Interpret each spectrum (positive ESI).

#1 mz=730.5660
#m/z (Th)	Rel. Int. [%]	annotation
177.0547	6.4	C10H9O3+
173.1533	68.6	C10H21O2+
138.8458	5.8
117.0908	44.8	C6H13O2+
115.1115	44.5	C7H15O+
101.0955	8.0	C6H13O+
59.8941	5.7
59.0496	100.0	C3H7O+
59.0466	16.6
57.0703	5.7	C4H9+
Which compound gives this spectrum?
C37H80NO12+; most likely C37H76O12 as [M+NH4]+. No structure assigned. Likely class: Organooxygen compounds. Eluted at 630 s.
Chance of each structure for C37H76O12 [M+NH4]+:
- CCCCOCC(C)OCC(C)OCC(C)OCC(C)OCC(C)OCC(C)OCC(C)OCC(C)OCC(C)OCC(C)OCC(C)O 0.34
- CCCCOC(C)COC(C)COC(C)COC(C)COC(C)COC(C)COC(C)COC(C)COC(C)COC(C)COC(C)CO 0.23
- CCCCOCCCOCCCOCCCOCCCOCCCOCCCOCCCOCCCOCCCOCCCOCCCO 0.04
- other 0.39

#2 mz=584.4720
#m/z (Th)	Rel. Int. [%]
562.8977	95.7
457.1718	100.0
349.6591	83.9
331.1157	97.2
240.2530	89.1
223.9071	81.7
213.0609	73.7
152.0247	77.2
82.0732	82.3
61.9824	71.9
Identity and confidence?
The ion is C30H66NO9+. A better scan would help confirm this. Eluted at 639 s.

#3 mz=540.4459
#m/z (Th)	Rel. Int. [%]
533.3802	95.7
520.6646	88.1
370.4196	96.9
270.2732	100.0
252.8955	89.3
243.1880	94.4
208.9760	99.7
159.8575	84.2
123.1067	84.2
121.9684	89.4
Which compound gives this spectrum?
Ion formula probably C28H62NO8+. A better scan would help confirm this. Eluted at 639 s.

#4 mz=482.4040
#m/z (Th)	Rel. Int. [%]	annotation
283.1744	32.0	C12H27O7+ (C13H29N lost)
239.1485	8.7	C10H23O6+
195.1223	6.7	C8H19O5+
177.1118	27.4
151.0962	4.6	C6H15O4+
133.0856	100.0
107.0699	8.3	C4H11O3+
89.0593	92.7
85.1007	9.3	C6H13+
71.0851	9.5	C5H11+
Which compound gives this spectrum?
C25H56NO7+; most likely C25H52O7 as [M+NH4]+. No structure assigned. Likely class: Organooxygen compounds. Eluted at 660 s.
Chance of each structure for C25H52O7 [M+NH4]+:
- CCCCCCCCCCCCCOCCOCCOCCOCCOCCOCCO 0.27
- CCCCCCCCCCCC(C)OCCOCCOCCOCCOCCOCCO (in silico) 0.08
- other 0.65

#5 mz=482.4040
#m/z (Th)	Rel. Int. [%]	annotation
283.1740	27.5	C12H27O7+ (C13H29N lost)
239.1481	7.7	C10H23O6+
195.1225	6.8	C8H19O5+
177.1116	28.6
133.0854	100.0
130.0855	5.0
107.0698	8.5	C4H11O3+
89.0592	99.3
85.1007	12.4	C6H13+
71.0851	13.8	C5H11+
Annotation?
C25H56NO7+; most likely C25H52O7 as [M+NH4]+. No structure assigned. Likely class: Organooxygen compounds. Eluted at 669 s.
Chance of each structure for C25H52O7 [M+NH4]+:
- CCCCCCCCCCCCCOCCOCCOCCOCCOCCOCCO 0.27
- CCCCCCCCCCCC(C)OCCOCCOCCOCCOCCOCCO (in silico) 0.08
- other 0.65

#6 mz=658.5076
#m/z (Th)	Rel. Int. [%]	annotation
177.1117	21.9	C8H17O4+
133.0855	84.5	C6H13O3+
130.0856	4.4
117.0907	7.3	C6H13O2+
107.0699	10.0	C4H11O3+
89.0592	100.0	C4H9O2+
87.0435	8.7	C4H7O2+
85.1007	13.5	C6H13+
73.0652	4.9	C4H9O+
71.0851	14.5	C5H11+
Identity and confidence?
[M+NH4]+ of C33H68O11; a weak lead is C13-Alcohol-10-ethoxylate, CCCCCCCCCCCCCOCCOCCOCCOCCOCCOCCOCCOCCOCCOCCO or something close to it. Likely class: Organooxygen compounds. Eluted at 672 s.
Chance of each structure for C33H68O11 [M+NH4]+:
- C13-Alcohol-10-ethoxylate, CCCCCCCCCCCCCOCCOCCOCCOCCOCCOCCOCCOCCOCCOCCO 0.21
- CC(C)CCCCCCCCCCOCCOCCOCCOCCOCCOCCOCCOCCOCCOCCO 0.04
- other 0.75

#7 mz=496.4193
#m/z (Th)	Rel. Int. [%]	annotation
283.1745	36.0	C12H27O7+
239.1487	9.4	C10H23O6+
195.1218	6.4	C8H19O5+
177.1117	28.2
151.0962	6.7	C6H15O4+
133.0856	100.0
107.0697	6.8	C4H11O3+
89.0593	85.4
85.1007	9.9	C6H13+
71.0851	13.0	C5H11+
What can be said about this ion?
C26H58NO7+; most likely C26H54O7 as [M+NH4]+. No structure assigned. Likely class: Organooxygen compounds. Eluted at 684 s.
Chance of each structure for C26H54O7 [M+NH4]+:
- 3,6,9,12,15,18-Hexaoxadotriacontan-1-ol, CCCCCCCCCCCCCCOCCOCCOCCOCCOCCOCCO 0.30
- CCCCCCCCCCCCC(C)OCCOCCOCCOCCOCCOCCO (in silico) 0.07
- other 0.63

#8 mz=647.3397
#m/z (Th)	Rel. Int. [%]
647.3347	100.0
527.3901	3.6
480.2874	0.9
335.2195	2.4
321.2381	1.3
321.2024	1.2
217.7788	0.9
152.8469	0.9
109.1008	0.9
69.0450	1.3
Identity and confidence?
By mass alone: 109.1008 C8H13+, 69.0450 C3H5N2+. Eluted at 698 s.

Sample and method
Source given for the study: environmental samples
Instrument: LTQ Orbitrap Elite
Study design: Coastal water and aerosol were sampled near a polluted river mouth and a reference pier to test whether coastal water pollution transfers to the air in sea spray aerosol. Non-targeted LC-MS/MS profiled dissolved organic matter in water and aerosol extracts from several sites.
Material: aerosol
Setting: coastal air
Method: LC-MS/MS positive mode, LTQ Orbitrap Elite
Site: Border Field
Latitude and longitude as deposited: 32.54 N, 117.12 W
Title: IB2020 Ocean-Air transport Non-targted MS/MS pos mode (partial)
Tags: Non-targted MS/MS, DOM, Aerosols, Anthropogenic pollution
